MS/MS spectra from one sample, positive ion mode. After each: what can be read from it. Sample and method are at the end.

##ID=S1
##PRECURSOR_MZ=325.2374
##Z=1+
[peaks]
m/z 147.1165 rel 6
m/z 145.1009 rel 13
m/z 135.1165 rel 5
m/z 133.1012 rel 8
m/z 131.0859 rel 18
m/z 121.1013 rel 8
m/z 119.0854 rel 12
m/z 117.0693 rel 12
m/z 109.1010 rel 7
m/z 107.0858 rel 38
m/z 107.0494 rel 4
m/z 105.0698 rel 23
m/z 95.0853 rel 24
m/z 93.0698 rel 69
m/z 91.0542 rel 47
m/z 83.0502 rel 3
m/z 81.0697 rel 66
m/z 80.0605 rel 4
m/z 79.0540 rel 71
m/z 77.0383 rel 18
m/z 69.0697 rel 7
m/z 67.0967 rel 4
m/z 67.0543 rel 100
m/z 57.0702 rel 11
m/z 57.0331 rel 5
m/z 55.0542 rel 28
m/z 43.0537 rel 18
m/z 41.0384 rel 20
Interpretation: Probably MG 16:3, C19H32O4, as [M+H]+. Estimated probability 0.81. tR 2.0 min.
Peaks: m/z 41.0384 C3H5+; m/z 43.0537 C3H7+; m/z 55.0542 C4H7+; m/z 57.0331 C3H5O+; m/z 57.0702 C4H9+; m/z 67.0543 C5H7+; m/z 69.0697 C5H9+; m/z 77.0383 C6H5+; m/z 79.0540 C6H7+; m/z 81.0697 C6H9+; m/z 91.0542 C7H7+; m/z 93.0698 C7H9+; m/z 95.0853 C7H11+; m/z 105.0698 C8H9+; m/z 107.0858 C8H11+; m/z 109.1010 C8H13+; m/z 117.0693 C9H9+; m/z 119.0854 C9H11+; m/z 121.1013 C9H13+; m/z 131.0859 C10H11+; m/z 133.1012 C10H13+; m/z 135.1165 C10H15+; m/z 145.1009 C11H13+; m/z 147.1165 C11H15+

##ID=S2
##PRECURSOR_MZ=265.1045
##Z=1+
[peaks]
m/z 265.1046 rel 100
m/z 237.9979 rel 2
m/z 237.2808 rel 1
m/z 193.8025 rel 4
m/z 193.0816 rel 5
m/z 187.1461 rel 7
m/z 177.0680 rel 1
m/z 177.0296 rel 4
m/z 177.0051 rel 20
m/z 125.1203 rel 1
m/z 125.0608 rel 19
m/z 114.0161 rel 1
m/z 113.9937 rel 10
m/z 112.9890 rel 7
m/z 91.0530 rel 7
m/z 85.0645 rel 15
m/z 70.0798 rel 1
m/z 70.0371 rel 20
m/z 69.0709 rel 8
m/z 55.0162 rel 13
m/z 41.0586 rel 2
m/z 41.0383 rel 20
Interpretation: Best ion formula, uncertain: C12H18NaO5+. A better scan would help confirm this. Estimated probability 0.74. tR 2.1 min.
Peaks: m/z 41.0383 C3H5+; m/z 55.0162 CH4NaO+; m/z 69.0709 C5H9+; m/z 85.0645 C5H9O+; m/z 91.0530 C7H7+; m/z 113.9937 C4H2O4+•; m/z 193.0816 C9H14NaO3+; m/z 265.1046 C12H18NaO5+ precursor

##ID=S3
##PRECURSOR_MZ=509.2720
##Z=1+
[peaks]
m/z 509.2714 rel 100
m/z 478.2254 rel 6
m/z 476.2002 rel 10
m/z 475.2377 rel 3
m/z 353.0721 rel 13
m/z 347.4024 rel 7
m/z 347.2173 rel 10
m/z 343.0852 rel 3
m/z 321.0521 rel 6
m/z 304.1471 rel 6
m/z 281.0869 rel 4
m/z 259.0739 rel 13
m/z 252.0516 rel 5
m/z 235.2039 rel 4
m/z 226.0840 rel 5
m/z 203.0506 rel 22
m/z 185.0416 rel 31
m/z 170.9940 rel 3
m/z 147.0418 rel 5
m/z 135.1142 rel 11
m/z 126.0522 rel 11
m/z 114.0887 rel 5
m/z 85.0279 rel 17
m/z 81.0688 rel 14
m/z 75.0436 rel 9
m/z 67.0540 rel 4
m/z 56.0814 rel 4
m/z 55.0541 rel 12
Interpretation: Best ion formula, uncertain: C25H42NaO9+. Estimated probability 0.80. tR 2.0 min.
Peaks: m/z 55.0541 C4H7+; m/z 67.0540 C5H7+; m/z 75.0436 C3H7O2+; m/z 81.0688 C6H9+; m/z 85.0279 C4H5O2+; m/z 147.0418 C7H8NaO2+; m/z 185.0416 C6H10NaO5+; m/z 226.0840 C11H14O5+•; m/z 281.0869 C10H17O9+; m/z 347.2173 C19H32NaO4+; m/z 509.2714 C25H42NaO9+ precursor
Possible structures for C25H42O9 [M+Na]+ (probability): CC1(O)CC2CCC3C(C)(C(=O)OC4OC(CO)C(O)C(O)C4O)CCCC3(C)C2CCC1O, p=0.14; none of these, p=0.86

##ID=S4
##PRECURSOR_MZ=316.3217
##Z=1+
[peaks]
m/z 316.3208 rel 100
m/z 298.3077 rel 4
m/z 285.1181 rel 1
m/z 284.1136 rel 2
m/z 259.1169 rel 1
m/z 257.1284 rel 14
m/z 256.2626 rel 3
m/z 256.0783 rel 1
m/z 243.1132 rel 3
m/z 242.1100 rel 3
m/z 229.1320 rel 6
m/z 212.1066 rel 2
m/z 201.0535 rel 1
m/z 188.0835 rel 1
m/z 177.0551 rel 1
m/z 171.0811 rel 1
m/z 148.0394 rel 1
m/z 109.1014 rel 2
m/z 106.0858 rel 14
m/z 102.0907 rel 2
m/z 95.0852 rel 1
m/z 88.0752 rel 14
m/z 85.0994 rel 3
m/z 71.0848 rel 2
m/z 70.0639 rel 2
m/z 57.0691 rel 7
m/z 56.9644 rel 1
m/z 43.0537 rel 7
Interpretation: Best ion formula, uncertain: C19H42NO2+. Estimated probability 0.59. tR 1.9 min.
Peaks: m/z 43.0537 C3H7+; m/z 57.0691 C4H9+; m/z 70.0639 C4H8N+; m/z 71.0848 C5H11+; m/z 88.0752 C4H10NO+; m/z 95.0852 C7H11+; m/z 102.0907 C5H12NO+; m/z 106.0858 C4H12NO2+; m/z 109.1014 C8H13+; m/z 256.2626 C16H34NO+; m/z 298.3077 C19H40NO+; m/z 316.3208 C19H42NO2+ precursor
Possible structures (probability): 2-[2-hydroxyethyl(pentadecyl)amino]ethanol, CCCCCCCCCCCCCCCN(CCO)CCO as [M+H]+, p=0.15; FA 19:0, CCCCCCCCCCCCCCCCCCC(=O)O as [M+NH4]+, p=0.08; Methyl stearate, CCCCCCCCCCCCCCCCCC(=O)OC as [M+NH4]+, p=0.06; none of these, p=0.71

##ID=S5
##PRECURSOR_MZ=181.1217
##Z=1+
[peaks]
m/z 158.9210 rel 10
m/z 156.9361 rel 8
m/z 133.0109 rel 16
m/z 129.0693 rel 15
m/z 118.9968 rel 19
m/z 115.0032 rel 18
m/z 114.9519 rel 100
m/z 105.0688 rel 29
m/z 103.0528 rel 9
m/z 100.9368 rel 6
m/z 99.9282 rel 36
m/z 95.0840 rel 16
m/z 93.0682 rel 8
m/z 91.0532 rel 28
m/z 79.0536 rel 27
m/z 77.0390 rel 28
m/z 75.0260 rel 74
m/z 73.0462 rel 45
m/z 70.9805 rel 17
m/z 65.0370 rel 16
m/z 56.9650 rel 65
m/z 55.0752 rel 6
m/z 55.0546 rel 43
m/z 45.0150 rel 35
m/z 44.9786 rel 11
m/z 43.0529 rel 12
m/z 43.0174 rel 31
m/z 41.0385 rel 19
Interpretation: Best ion formula, uncertain: C11H17O2+. Some main peaks are unassigned, so the spectrum may be mixed. tR 1.9 min.

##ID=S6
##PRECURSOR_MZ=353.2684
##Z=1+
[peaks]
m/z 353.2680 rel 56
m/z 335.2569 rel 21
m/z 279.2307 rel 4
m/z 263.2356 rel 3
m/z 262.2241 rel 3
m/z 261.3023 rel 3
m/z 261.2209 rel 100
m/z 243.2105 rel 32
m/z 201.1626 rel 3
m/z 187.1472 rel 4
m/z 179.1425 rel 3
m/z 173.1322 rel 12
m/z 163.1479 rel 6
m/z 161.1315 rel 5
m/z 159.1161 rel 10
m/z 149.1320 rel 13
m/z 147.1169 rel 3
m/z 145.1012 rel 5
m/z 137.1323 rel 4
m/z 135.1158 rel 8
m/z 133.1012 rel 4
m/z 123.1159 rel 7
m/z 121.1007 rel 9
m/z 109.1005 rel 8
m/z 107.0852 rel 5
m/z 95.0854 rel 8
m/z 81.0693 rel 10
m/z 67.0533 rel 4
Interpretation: Tentatively the lipid MG 18:3 (C21H36O4, [M+H]+). Estimated probability 0.52. tR 2.0 min.
Peaks: m/z 81.0693 C6H9+; m/z 95.0854 C7H11+; m/z 107.0852 C8H11+; m/z 109.1005 C8H13+; m/z 121.1007 C9H13+; m/z 123.1159 C9H15+; m/z 135.1158 C10H15+; m/z 145.1012 C11H13+; m/z 149.1320 C11H17+; m/z 159.1161 C12H15+; m/z 161.1315 C12H17+; m/z 163.1479 C12H19+; m/z 173.1322 C13H17+; m/z 187.1472 C14H19+; m/z 243.2105 C18H27+; m/z 261.2209 C18H29O+; m/z 279.2307 C18H31O2+; m/z 335.2569 C21H35O3+; m/z 353.2680 C21H37O4+ precursor

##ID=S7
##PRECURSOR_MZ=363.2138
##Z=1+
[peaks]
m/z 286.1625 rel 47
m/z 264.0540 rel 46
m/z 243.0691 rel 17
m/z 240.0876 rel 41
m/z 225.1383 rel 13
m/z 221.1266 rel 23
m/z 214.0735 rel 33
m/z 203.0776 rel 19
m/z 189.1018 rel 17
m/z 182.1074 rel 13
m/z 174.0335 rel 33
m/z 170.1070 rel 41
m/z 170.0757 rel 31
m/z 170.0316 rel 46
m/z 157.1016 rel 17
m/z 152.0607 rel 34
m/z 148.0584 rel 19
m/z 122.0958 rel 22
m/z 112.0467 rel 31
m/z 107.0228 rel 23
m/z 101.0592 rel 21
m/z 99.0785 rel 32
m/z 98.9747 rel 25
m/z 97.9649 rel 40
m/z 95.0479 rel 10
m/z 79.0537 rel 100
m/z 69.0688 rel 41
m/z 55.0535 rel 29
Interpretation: Best ion formula, uncertain: C19H32NaO5+. This ion alone may not settle the call. Some main peaks are unassigned, so the spectrum may be mixed. tR 1.9 min.

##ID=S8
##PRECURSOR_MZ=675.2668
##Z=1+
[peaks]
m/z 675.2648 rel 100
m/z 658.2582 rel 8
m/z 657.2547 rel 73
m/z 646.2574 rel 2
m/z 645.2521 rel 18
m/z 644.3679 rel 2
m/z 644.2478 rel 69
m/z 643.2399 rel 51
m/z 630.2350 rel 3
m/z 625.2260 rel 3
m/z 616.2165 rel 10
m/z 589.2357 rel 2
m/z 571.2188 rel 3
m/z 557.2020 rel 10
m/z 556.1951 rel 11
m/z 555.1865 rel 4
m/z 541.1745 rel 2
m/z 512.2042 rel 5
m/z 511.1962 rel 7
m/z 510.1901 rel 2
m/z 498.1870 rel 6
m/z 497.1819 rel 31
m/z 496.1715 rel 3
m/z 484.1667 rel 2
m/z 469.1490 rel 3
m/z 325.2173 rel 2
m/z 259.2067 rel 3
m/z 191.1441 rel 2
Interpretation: Candidate ion formulas, none certain: C34H43O14+, score 0.73. Top candidate: [M+H]+ of C34H42O14. If C34H43O14+: fragments: 657.2547 C34H41O13+, 643.2399 C33H39O13+, 625.2260 C33H37O12+, 557.2020 C29H33O11+, 555.1865 C29H31O11+, 511.1962 C28H31O9+, 469.1490 C25H25O9+. Losses from the precursor: H2O to 657.2547, CH4O to 643.2399. tR 1.7 min.

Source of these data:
Organism or sample type: Thapsia garganica
Preparation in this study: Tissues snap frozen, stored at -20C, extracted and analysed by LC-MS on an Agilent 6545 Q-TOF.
Title: Thapsia Chemical Defense
